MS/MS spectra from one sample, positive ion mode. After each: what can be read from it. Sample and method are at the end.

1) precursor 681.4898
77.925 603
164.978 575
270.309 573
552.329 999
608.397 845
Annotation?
Ion formula probably C41H70KO5+. Another ion of the same compound would help confirm this. Some main peaks are unassigned, so the spectrum may be mixed. RT = 11.4 min CE 25.

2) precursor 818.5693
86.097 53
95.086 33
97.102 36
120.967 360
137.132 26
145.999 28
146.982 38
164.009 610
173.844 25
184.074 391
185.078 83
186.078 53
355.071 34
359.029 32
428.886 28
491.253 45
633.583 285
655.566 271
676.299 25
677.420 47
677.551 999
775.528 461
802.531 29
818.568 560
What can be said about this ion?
Precursor loses C2H8NO4P to 677.551. Small ions: 86.097 C5H12N+. RT = 11.4 min CE 25.

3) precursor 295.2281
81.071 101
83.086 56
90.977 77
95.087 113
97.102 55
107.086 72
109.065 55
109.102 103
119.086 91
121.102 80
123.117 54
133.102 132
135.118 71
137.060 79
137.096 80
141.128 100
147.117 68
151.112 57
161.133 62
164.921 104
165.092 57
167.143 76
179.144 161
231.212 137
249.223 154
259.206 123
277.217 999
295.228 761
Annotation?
C18H31O3+; most likely C18H30O3 as [M+H]+. No structure assigned. RT = 11.4 min CE 25.

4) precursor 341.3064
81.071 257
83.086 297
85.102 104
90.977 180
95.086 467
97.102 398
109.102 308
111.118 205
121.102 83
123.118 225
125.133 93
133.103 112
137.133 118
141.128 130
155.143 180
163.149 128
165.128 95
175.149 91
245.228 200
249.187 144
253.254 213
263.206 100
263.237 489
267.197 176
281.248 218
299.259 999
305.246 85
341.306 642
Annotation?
C21H41O3+; most likely C21H40O3 as [M+H]+. No structure assigned. (p = 0.83). RT = 11.4 min CE 25.
Peaks:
81.071: C6H9+
83.086: C6H11+
85.102: C6H13+
95.086: C7H11+
97.102: C7H13+
109.102: C8H13+
111.118: C8H15+
121.102: C9H13+
123.118: C9H15+
125.133: C9H17+
133.103: C10H13+
137.133: C10H17+
141.128: C9H17O+
155.143: C10H19O+
163.149: C12H19+
165.128: C11H17O+
175.149: C13H19+
245.228: C18H29+ (loss of C3H12O3)
341.306: precursor

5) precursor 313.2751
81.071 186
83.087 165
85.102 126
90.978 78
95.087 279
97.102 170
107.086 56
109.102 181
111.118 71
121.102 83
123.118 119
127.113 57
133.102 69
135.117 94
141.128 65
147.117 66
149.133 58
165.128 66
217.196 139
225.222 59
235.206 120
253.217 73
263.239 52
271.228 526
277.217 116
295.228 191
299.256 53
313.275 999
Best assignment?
Composition C19H37O3+; not identified further. May be an in-source fragment. (p = 0.99). RT = 11.4 min CE 25.
Peaks:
81.071: C6H9+
83.087: C6H11+
85.102: C6H13+
95.087: C7H11+
97.102: C7H13+
107.086: C8H11+
109.102: C8H13+
111.118: C8H15+
121.102: C9H13+
123.118: C9H15+
127.113: C8H15O+
133.102: C10H13+
135.117: C10H15+
141.128: C9H17O+
147.117: C11H15+
149.133: C11H17+
165.128: C11H17O+
263.239: C18H31O+ (loss of CH6O2)
313.275: precursor

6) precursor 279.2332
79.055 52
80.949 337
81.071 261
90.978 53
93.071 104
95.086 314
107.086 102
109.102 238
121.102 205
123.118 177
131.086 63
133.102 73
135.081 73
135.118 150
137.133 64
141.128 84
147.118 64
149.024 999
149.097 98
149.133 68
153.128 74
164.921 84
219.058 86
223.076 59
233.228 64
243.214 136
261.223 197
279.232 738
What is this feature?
Composition C18H31O2+; not identified further. (p = 1.00) The spectrum may be mixed. RT = 11.4 min CE 25.
Peaks:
79.055: C6H7+
81.071: C6H9+
93.071: C7H9+
95.086: C7H11+
107.086: C8H11+
109.102: C8H13+
121.102: C9H13+
123.118: C9H15+
131.086: C10H11+
133.102: C10H13+
135.081: C9H11O+
135.118: C10H15+
137.133: C10H17+
141.128: C9H17O+
147.118: C11H15+
149.097: C10H13O+
149.133: C11H17+
153.128: C10H17O+
233.228: C17H29+ (loss of CH2O2)
243.214: C18H27+ (loss of 2 H2O)
279.232: precursor

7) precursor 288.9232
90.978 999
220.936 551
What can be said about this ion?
Reads as inorganic or metal-containing ion. A better scan would help confirm this. (p = 0.78). RT = 11.4 min CE 25.

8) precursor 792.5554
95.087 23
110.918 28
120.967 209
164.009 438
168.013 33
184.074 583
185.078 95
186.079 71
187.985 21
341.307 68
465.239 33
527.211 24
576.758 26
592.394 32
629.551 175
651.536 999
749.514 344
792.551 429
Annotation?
Ion formula probably C43H80NNaO8P+. (p = 0.82). RT = 11.5 min CE 25.
Peaks:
164.009: C2H8NNaO4P+
341.307: C21H41O3+
651.536: C41H72NaO4+
749.514: C41H75NaO8P+ (loss of C2H5N)
792.551: precursor

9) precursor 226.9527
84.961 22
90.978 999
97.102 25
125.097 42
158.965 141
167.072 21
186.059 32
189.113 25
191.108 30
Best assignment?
Reads as salt cluster ion (C3HO4F3Na3+). (p = 0.97). RT = 11.5 min CE 25.

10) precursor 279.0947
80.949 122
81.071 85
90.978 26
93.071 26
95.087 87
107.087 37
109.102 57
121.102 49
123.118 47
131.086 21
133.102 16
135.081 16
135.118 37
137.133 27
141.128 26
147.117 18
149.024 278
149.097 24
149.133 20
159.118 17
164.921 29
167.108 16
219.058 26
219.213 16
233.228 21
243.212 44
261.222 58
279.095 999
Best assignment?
Ion formula probably C18H16OP+. A better scan would help confirm this. The spectrum may be mixed. RT = 11.5 min CE 25.

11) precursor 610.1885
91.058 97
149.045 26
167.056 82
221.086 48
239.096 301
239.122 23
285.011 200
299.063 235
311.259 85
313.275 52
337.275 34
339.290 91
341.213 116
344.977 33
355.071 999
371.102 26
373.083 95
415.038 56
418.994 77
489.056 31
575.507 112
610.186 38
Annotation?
Reads as siloxane background ion. (p = 0.95) The spectrum may be mixed. RT = 11.5 min CE 25.

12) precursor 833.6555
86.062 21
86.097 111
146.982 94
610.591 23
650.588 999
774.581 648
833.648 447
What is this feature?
Composition C47H91N2NaO6P+; not identified further. RT = 11.5 min CE 25.

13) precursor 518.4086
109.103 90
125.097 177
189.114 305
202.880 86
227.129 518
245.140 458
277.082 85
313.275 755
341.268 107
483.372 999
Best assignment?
Ion formula probably C28H56NO7+. RT = 11.5 min CE 25.
Peaks:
125.097: C8H13O+
189.114: C9H17O4+
227.129: C12H19O4+
245.140: C12H21O5+
483.372: C28H51O6+ (loss of H2O + NH3)

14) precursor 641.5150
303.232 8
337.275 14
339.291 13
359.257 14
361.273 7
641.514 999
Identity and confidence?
Composition C39H70NaO5+; not identified further. (p = 0.97). RT = 11.5 min CE 25.
Peaks:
303.232: C18H32NaO2+
337.275: C19H38NaO3+
339.291: C19H40NaO3+
361.273: C21H38NaO3+
641.514: precursor

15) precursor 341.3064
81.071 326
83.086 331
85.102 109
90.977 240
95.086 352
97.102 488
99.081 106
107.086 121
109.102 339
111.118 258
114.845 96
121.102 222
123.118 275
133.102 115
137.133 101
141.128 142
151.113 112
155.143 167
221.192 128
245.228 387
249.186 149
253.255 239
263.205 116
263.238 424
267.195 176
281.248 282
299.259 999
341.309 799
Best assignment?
Ion formula probably C21H41O3+. (p = 0.71). RT = 11.5 min CE 25.
Chance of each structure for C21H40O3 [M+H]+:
propyl 8-(3-octyloxiran-2-yl)octanoate, CCCCCCCCC1OC1CCCCCCCC(=O)OCCC: 0.09
propan-2-yl 8-(3-octyloxiran-2-yl)octanoate, CCCCCCCCC1OC1CCCCCCCC(=O)OC(C)C: 0.05
none of these: 0.86
Peaks:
81.071: C6H9+
83.086: C6H11+
85.102: C6H13+
95.086: C7H11+
97.102: C7H13+
99.081: C6H11O+
107.086: C8H11+
109.102: C8H13+
111.118: C8H15+
121.102: C9H13+
123.118: C9H15+
133.102: C10H13+
137.133: C10H17+
141.128: C9H17O+
151.113: C10H15O+
245.228: C18H29+ (loss of C3H12O3)
253.255: C17H33O+ (loss of C4H8O2)
341.309: precursor

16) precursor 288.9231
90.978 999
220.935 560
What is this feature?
Reads as inorganic or metal-containing ion. A better scan would help confirm this. (p = 0.78). RT = 11.6 min CE 25.

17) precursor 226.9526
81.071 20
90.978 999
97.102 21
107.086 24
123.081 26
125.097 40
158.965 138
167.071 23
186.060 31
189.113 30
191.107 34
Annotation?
Reads as salt cluster ion (C3HO4F3Na3+). (p = 0.97) The spectrum may be mixed. RT = 11.6 min CE 25.

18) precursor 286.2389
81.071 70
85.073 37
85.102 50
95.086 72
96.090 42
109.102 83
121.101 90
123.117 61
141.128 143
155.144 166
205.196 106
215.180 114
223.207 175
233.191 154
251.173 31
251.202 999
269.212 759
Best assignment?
C16H32NO3+; most likely C16H28O3 as [M+NH4]+. No structure assigned. RT = 11.6 min CE 25.

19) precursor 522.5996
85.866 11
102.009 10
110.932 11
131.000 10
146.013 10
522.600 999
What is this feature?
Ion formula probably C36H76N+. RT = 11.6 min CE 25.

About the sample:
Organism: Mus musculus
Mass spectrometer: Thermo Q Exactive Plus Orbitrap
Method: positive mode, reversed phase C18
Treatment: normal diet
Time: 16 weeks
Material: liver
Genotype: LBP overexpression knock-in (LBP KI/KI)
Sample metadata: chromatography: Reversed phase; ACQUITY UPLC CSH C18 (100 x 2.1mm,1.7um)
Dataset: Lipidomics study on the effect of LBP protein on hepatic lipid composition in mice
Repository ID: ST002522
